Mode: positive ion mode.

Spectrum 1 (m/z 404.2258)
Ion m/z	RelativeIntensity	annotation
105.0724	13
119.0531	12
123.1157	43	C9H15+
131.0874	13
147.0787	16	C10H11O+
147.1108	14
189.1256	32	C13H17O+
207.1354	100	C13H19O2+
225.1467	30	C13H21O3+
231.1668	11
ID: Best ion formula, uncertain: C19H34NO8+. Confidence 0.60. Elutes at 2.3 min.
Chance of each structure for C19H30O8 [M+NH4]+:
- Sonchuionoside C, CC(=O)C=CC1=C(C)C(O)C(OC2OC(CO)C(O)C(O)C2O)CC1(C)C: 0.08
- CC(=O)C=CC12OC1(C)CC(OC1OC(CO)C(O)C(O)C1O)CC2(C)C: 0.06
- Citroside A, CC(=O)C=C=C1C(C)(C)CC(O)CC1(C)OC1OC(CO)C(O)C(O)C1O: 0.05
- not listed: 0.81

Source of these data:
Organism or sample type: Homo sapiens
Acquired on: maXis
Preparation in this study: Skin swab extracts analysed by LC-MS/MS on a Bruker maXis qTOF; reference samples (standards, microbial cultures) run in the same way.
Material: skin swab
Project: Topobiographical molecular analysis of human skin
